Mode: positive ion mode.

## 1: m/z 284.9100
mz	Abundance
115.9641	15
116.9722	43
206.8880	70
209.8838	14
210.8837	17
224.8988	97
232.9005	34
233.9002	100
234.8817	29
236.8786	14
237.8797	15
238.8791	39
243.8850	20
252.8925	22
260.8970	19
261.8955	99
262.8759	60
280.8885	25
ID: Reads as inorganic or metal-containing ion. Estimated probability 0.80. Retention time: 465 s.

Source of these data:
Sample origin: Homo sapiens
Mass spectrometer: Q Exactive
Method: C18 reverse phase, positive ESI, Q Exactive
Time: day 5
Material: oral cavity swab
Extract: ethanol-water (9:1)
Tags: SEED, untargeted metabolomics, fecal
